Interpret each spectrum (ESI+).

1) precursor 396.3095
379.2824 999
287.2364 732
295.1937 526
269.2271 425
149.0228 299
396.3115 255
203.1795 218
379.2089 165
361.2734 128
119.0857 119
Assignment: Composition C23H42NO4+; not identified further. Class: Glycerolipids. Estimated probability 1.00. Retention time: 138 s.
Fragment ions: 119.0857: C9H11+ | 149.0228: C8H5O3+ | 203.1795: C15H23+ (C8H19NO4 lost) | 269.2271: C20H29+ (C3H13NO4 lost) | 287.2364: C20H31O+ (C3H11NO3 lost) | 361.2734: C23H37O3+ (H2O + NH3 lost) | 396.3115: C23H42NO4+ precursor

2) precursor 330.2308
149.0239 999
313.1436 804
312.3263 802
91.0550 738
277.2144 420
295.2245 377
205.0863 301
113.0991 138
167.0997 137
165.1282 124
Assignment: Small ions: 165.1282 C11H17O+, 91.0550 C7H7+. Often a marker: 91.0550 (benzyl or tropylium); isomers are possible. Formula: undetermined. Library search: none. Retention time: 168 s.

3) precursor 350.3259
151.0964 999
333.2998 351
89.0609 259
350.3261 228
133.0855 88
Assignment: [M+NH4]+ of C19H40O4; a weak lead is 2-[2-(2-tridecoxyethoxy)ethoxy]ethanol, CCCCCCCCCCCCCOCCOCCOCCO or something close to it. Class: Organooxygen compounds. Estimated probability 0.51. Retention time: 143 s.
Structure candidates for C19H40O4 [M+NH4]+, most likely first: 2-[2-(2-tridecoxyethoxy)ethoxy]ethanol, CCCCCCCCCCCCCOCCOCCOCCO 0.51 | none of these 0.49
Fragment ions: 151.0964: C6H15O4+ (C13H29N lost) | 333.2998: C19H41O4+ (NH3 lost) | 350.3261: C19H44NO4+ precursor

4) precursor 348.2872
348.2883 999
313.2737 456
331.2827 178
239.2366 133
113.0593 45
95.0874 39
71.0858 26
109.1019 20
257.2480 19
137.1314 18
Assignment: Tentatively the lipid NAE 18:1 (C20H39NO2, [M+Na]+). Another ion of the same compound would help confirm this. Estimated probability 0.52. Retention time: 155 s.
Fragment ions: 71.0858: C5H11+ | 109.1019: C8H13+ | 113.0593: C6H9O2+ | 239.2366: C16H31O+ (C4H8NNaO lost) | 257.2480: C16H33O2+ (C4H6NNa lost) | 348.2883: C20H39NNaO2+ precursor

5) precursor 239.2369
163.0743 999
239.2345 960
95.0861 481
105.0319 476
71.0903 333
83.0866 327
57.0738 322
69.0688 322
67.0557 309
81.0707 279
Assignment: Small ions: 95.0861 C7H11+, 83.0866 C6H11+, 81.0707 C6H9+. Formula: undetermined. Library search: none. Retention time: 168 s.

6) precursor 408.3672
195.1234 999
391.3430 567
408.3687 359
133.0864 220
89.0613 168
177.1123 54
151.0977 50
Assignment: [M+NH4]+ of C22H46O5; a weak lead is 2-[2-[2-(2-tetradecoxyethoxy)ethoxy]ethoxy]ethanol, CCCCCCCCCCCCCCOCCOCCOCCOCCO or something close to it. Class: Organooxygen compounds. Estimated probability 0.51. Retention time: 161 s.
Structure candidates for C22H46O5 [M+NH4]+, most likely first: 2-[2-[2-(2-tetradecoxyethoxy)ethoxy]ethoxy]ethanol, CCCCCCCCCCCCCCOCCOCCOCCOCCO 0.51 | none of these 0.49
Fragment ions: 151.0977: C6H15O4+ | 195.1234: C8H19O5+ | 391.3430: C22H47O5+ (NH3 lost) | 408.3687: C22H50NO5+ precursor

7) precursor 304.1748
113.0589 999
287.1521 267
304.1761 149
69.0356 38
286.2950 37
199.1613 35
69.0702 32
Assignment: Best ion formula, uncertain: C14H26NO6+. The call may need more than this one scan. Retention time: 138 s.

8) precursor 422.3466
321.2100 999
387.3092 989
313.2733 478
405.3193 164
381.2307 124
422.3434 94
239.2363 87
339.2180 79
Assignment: Composition C22H48NO6+; not identified further. Class: Glycerolipids. Estimated probability 1.00. Retention time: 151 s.
Fragment ions: 313.2733: C19H37O3+ (C3H11NO3 lost) | 387.3092: C22H43O5+ (H2O + NH3 lost)

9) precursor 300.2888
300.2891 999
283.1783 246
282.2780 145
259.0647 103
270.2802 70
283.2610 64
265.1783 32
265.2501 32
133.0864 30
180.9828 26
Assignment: Composition C18H38NO2+; not identified further. Retention time: 153 s.

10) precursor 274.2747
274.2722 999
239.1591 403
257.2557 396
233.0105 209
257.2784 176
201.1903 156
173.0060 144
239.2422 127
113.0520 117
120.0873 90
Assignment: Formula: undetermined. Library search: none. Retention time: 137 s.

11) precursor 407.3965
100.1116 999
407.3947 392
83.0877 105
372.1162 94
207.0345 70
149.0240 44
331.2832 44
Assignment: Small ions: 100.1116 C6H14N+. Candidate ion formulas, none certain: C26H51N2O+ (score 0.11, explains 35%). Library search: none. Retention time: 181 s.

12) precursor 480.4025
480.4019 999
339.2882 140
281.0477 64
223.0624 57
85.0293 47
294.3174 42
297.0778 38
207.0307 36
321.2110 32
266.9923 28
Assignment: Small ions: 85.0293 C4H5O2+. Formula: undetermined. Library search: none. Retention time: 179 s.

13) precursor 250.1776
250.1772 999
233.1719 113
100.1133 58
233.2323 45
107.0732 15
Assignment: Composition C13H25NNaO2+; not identified further. Another ion of the same compound would help confirm this. Retention time: 188 s.

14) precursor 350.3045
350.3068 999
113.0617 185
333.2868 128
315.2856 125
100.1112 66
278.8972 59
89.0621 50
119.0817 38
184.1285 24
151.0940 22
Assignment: Best ion formula, uncertain: C22H40NO2+. Retention time: 155 s.

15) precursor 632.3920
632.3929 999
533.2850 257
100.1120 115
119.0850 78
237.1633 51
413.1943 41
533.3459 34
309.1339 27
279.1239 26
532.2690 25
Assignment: Small ions: 119.0850 C9H11+, 100.1120 C6H14N+. Formula: undetermined. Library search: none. Retention time: 147 s.

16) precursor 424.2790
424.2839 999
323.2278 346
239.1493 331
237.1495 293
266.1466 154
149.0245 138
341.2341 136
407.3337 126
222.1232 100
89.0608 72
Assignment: Small ions: 89.0608 C4H9O2+. Often a marker: 89.0608 (polyethylene glycol unit); isomers are possible. Formula: undetermined. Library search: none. Retention time: 189 s.

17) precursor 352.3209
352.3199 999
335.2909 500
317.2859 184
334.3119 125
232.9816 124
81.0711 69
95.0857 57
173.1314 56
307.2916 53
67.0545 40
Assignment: Composition C22H42NO2+; not identified further. Retention time: 151 s.

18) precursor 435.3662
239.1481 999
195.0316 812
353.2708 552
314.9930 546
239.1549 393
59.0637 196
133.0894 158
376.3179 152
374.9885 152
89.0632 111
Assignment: Best ion formula, uncertain: C24H51O6+. This scan alone may not settle the call. Retention time: 158 s.

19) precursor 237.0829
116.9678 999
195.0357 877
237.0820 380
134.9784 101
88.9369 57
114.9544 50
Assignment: Reads as calcium adduct ion (CaC8H21O3S+). Estimated probability 0.93. Retention time: 150 s.

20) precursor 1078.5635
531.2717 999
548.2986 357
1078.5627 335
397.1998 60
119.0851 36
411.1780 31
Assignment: Best ion formula, uncertain: C66H80NO12+. Another ion of the same compound would help confirm this. Much of the strong signal is not assigned to this ion. Retention time: 136 s.

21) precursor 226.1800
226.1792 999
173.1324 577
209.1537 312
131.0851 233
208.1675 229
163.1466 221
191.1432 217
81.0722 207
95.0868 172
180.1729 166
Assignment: Composition C13H24NO2+; not identified further. This scan alone may not settle the call. Estimated probability 0.98. Retention time: 188 s.
Fragment ions: 131.0851: C10H11+ (C3H13NO2 lost) | 173.1324: C13H17+ (2 H2O + NH3 lost) | 191.1432: C13H19O+ (H2O + NH3 lost) | 209.1537: C13H21O2+ (NH3 lost) | 226.1792: C13H24NO2+ precursor

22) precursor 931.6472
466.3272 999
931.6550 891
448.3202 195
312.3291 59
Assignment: Best ion formula, uncertain: C46H97N2O12P2+. Estimated probability 0.80. Retention time: 182 s.

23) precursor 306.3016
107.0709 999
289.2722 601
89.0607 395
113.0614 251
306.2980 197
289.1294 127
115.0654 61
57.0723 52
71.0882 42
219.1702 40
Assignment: Small ions: 107.0709 C4H11O3+, 89.0607 C4H9O2+. Often a marker: 89.0607 (polyethylene glycol unit); isomers are possible. Formula: undetermined. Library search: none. Retention time: 145 s.

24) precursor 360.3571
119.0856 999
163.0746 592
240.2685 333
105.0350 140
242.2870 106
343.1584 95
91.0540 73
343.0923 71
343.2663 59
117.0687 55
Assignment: Small ions: 119.0856 C9H11+, 91.0540 C7H7+. Formula: undetermined. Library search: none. Retention time: 140 s.

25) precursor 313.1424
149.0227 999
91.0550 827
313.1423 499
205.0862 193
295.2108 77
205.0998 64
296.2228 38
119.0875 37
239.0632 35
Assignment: Likely Benzyl butyl phthalate, CCCCOC(=O)c1ccccc1C(=O)OCc1ccccc1 or a close isomer (C19H20O4, [M+H]+). Class: Benzene and substituted derivatives. Estimated probability 0.80. Retention time: 150 s.
Structure candidates for C19H20O4 [M+H]+, most likely first: Benzyl butyl phthalate, CCCCOC(=O)c1ccccc1C(=O)OCc1ccccc1 0.44 | none of these 0.56
Fragment ions: 91.0550: C7H7+ | 149.0227: C8H5O3+ (C11H16O lost) | 205.0862: C12H13O3+ (C7H8O lost) | 313.1423: C19H21O4+ precursor

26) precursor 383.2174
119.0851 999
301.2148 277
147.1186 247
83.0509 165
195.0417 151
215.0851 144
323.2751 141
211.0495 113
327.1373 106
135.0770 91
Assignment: Small ions: 119.0851 C9H11+. Formula: undetermined. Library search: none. Retention time: 138 s.

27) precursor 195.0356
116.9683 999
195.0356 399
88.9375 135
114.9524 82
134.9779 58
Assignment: Likely inorganic or metal-containing ion. Estimated probability 0.80. Retention time: 150 s.

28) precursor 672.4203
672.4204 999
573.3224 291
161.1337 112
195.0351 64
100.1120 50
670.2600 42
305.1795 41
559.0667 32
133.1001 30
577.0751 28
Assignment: Small ions: 161.1337 C12H17+, 100.1120 C6H14N+. Candidate ion formulas, none certain: C33H64NNaO9P+ (score 0.29, explains 63%). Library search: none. Retention time: 190 s.

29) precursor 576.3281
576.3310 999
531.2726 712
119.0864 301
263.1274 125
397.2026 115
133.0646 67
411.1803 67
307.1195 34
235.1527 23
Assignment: Losses from the precursor: C2H7N to 531.2726. Small ions: 119.0864 C9H11+. Formula: undetermined. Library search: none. Retention time: 133 s.

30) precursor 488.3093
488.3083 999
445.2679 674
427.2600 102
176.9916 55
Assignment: Formula: undetermined. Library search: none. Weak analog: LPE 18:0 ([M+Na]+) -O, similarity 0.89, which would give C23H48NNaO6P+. Retention time: 181 s.

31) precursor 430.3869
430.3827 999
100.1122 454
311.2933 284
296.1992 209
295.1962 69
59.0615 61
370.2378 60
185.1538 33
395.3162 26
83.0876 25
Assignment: Small ions: 100.1122 C6H14N+, 59.0615 C2H7N2+. Formula: undetermined. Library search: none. Retention time: 178 s.

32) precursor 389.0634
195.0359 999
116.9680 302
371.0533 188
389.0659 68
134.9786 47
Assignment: Possibly a dimer of the ion at 195.0359. Losses from the precursor: H2O to 371.0533. Formula: undetermined. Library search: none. Retention time: 178 s.

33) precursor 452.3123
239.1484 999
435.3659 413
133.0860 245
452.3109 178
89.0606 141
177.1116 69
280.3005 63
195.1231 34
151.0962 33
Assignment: Best ion formula, uncertain: C22H47NO6P+. This scan alone may not settle the call. Retention time: 154 s.

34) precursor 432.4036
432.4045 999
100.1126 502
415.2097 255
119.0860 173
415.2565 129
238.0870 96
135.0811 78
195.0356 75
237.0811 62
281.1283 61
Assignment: Small ions: 135.0811 C9H11O+, 119.0860 C9H11+, 100.1126 C6H14N+. Formula: undetermined. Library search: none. Retention time: 144 s.

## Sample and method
Source: Mus musculus
Method: QTOF positive mode
Treatment: high-fat diet (54% kcal lard)
Material: sciatic nerve
Time: 36 weeks of age
Strain: BL6 (C57BL/6J)
Genotype: db/+ heterozygote
Study: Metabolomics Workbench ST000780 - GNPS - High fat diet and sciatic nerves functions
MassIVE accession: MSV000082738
